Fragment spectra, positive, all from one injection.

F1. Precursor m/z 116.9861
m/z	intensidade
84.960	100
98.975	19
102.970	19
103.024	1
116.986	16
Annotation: Reads as inorganic or metal-containing ion. tR 0.3 min.

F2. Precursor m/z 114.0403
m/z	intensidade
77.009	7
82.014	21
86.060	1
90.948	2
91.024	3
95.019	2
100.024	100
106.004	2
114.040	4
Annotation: Reads as magnesium adduct ion (MgC3H8NO2+). tR 0.3 min.

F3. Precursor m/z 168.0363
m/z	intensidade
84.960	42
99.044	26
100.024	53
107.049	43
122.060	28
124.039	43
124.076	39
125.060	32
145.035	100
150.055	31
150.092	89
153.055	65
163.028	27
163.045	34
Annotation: By mass alone: 107.049 C7H7O+. tR 0.5 min.

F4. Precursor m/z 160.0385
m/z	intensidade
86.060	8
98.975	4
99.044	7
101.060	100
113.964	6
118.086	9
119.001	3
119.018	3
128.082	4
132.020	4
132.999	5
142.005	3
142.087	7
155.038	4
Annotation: By mass alone: 99.044 C5H7O2+, 86.060 C4H8NO+. tR 0.5 min.

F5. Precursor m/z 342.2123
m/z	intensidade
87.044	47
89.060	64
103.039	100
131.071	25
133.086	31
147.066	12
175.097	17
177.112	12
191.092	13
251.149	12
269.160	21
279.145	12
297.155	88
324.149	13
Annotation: Tentatively CCOC(=O)COCCOCCOCCOCCOCCO or a related isomer (C14H28O8, [M+NH4]+). tR 1.6 min.
Chance of each structure for C14H28O8 [M+NH4]+: CCOC(=O)COCCOCCOCCOCCOCCO (42%) | not listed (58%)
Annotated peaks: 297.155 = C12H25O8+ loss of C2H7N | 279.145 = C12H23O7+ loss of C2H9NO | 269.160 = C11H25O7+ loss of C3H7NO | 251.149 = C11H23O6+ loss of C3H9NO2 | 177.112 = C8H17O4+ | 175.097 = C8H15O4+ | 147.066 = C6H11O4+ | 133.086 = C6H13O3+ | 131.071 = C6H11O3+ | 103.039 = C4H7O3+ | 89.060 = C4H9O2+ | 87.044 = C4H7O2+

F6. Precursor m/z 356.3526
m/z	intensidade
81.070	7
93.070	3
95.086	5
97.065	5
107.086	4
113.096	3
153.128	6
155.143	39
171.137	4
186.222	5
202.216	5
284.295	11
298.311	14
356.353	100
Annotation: Ion formula probably C22H46NO2+. tR 5.2 min.
Annotated peaks: 356.353 = C22H46NO2+ (precursor) | 298.311 = C19H40NO+ loss of C3H6O | 284.295 = C18H38NO+ loss of C4H8O | 202.216 = C12H28NO+ | 186.222 = C12H28N+ | 171.137 = C10H19O2+ | 155.143 = C10H19O+ | 153.128 = C10H17O+ | 113.096 = C7H13O+ | 107.086 = C8H11+ | 97.065 = C6H9O+ | 95.086 = C7H11+ | 93.070 = C7H9+ | 81.070 = C6H9+

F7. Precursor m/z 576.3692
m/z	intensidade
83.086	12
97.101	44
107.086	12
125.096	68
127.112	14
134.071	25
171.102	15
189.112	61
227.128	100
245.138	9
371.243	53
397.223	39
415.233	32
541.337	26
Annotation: By mass alone: 171.102 C9H15O3+, 134.071 C7H8N3+, 127.112 C8H15O+, 125.096 C8H13O+, 107.086 C8H11+, 97.101 C7H13+, 83.086 C6H11+. tR 6.3 min.

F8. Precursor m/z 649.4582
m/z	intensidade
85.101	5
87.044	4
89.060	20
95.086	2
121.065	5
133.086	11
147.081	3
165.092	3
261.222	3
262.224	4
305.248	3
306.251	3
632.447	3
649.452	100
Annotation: By mass alone: 165.092 C10H13O2+, 133.086 C6H13O3+, 121.065 C8H9O+, 95.086 C7H11+, 89.060 C4H9O2+, 87.044 C4H7O2+, 85.101 C6H13+. Possible markers: 133.086 (polyethylene glycol unit), 89.060 (polyethylene glycol unit). tR 6.5 min.

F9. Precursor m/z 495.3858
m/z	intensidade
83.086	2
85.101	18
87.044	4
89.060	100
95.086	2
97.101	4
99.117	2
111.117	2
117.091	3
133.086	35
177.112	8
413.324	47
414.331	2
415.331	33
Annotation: By mass alone: 133.086 C6H13O3+, 89.060 C4H9O2+, 85.101 C6H13+. Possible markers: 133.086 (polyethylene glycol unit), 89.060 (polyethylene glycol unit). tR 6.6 min.

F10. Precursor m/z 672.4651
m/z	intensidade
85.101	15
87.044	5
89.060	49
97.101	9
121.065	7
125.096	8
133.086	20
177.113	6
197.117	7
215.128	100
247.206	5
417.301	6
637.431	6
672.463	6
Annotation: By mass alone: 133.086 C6H13O3+, 125.096 C8H13O+, 121.065 C8H9O+, 97.101 C7H13+, 89.060 C4H9O2+, 87.044 C4H7O2+, 85.101 C6H13+. Possible markers: 133.086 (polyethylene glycol unit), 89.060 (polyethylene glycol unit). tR 7.1 min.

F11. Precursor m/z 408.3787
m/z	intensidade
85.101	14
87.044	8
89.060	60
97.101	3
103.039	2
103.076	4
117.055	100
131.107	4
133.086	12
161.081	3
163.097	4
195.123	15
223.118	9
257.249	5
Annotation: By mass alone: 133.086 C6H13O3+, 117.055 C5H9O3+, 89.060 C4H9O2+, 87.044 C4H7O2+, 85.101 C6H13+. Possible markers: 89.060 (polyethylene glycol unit). tR 7.2 min.

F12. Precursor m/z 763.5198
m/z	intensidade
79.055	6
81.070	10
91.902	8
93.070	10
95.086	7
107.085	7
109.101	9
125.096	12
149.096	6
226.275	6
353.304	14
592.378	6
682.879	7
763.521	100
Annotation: C38H76NaO13+; most likely C38H76O13 as [M+Na]+. No structure assigned. Another ion of the same compound would help confirm this. tR 7.5 min.
Annotated peaks: 763.521 = C38H76NaO13+ (precursor) | 149.096 = C10H13O+ | 125.096 = C8H13O+ | 109.101 = C8H13+ | 107.085 = C8H11+ | 95.086 = C7H11+ | 93.070 = C7H9+ | 81.070 = C6H9+ | 79.055 = C6H7+

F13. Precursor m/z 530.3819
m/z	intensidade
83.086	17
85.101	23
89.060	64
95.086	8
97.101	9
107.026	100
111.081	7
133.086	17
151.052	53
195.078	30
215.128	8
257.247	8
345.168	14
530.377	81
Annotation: Formula candidates: C25H57NO8P+, score 0.11. By mass alone: 133.086 C6H13O3+, 111.081 C7H11O+, 97.101 C7H13+, 95.086 C7H11+, 89.060 C4H9O2+, 85.101 C6H13+, 83.086 C6H11+. Possible markers: 133.086 (polyethylene glycol unit), 89.060 (polyethylene glycol unit). tR 7.5 min.

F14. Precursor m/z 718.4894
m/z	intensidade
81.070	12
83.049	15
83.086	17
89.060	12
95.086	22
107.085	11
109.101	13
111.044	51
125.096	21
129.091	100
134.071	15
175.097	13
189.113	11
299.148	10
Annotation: Formula candidates: C41H68NO9+, score 0.76. If right, neutral C41H67NO9, [M+H]+. Assuming C41H68NO9+: fragments: 299.148 C15H23O6+, 189.113 C9H17O4+, 175.097 C8H15O4+, 129.091 C7H13O2+, 125.096 C8H13O+, 111.044 C6H7O2+, 109.101 C8H13+, 107.085 C8H11+, 95.086 C7H11+, 83.086 C6H11+, 83.049 C5H7O+, 81.070 C6H9+. tR 7.6 min.

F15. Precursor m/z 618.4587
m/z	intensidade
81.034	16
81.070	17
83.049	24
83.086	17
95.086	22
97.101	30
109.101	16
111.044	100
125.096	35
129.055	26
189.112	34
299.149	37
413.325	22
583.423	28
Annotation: Formula candidates: C33H64NO9+, score 0.66. Assuming C33H64NO9+: fragment formulas: 583.423 C33H59O8+, 413.325 C24H45O5+, 299.149 C15H23O6+, 189.112 C9H17O4+, 129.055 C6H9O3+, 125.096 C8H13O+, 111.044 C6H7O2+, 109.101 C8H13+, 97.101 C7H13+, 95.086 C7H11+, 83.086 C6H11+, 83.049 C5H7O+, 81.070 C6H9+, 81.034 C5H5O+. Mass differences fit H2O + NH3 to 583.423. tR 7.8 min.

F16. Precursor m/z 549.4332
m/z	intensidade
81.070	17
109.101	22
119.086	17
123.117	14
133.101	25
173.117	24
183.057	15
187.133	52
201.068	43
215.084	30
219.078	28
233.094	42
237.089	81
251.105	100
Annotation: By mass alone: 173.117 C9H17O3+, 133.101 C10H13+, 123.117 C9H15+, 119.086 C9H11+, 109.101 C8H13+, 81.070 C6H9+. tR 7.9 min.

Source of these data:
Source given for the study: Homo sapiens
MS platform: Q Exactive
Setting: house
Extract: ethanol
Material: surface swab
Dataset: Homechem LCMS data
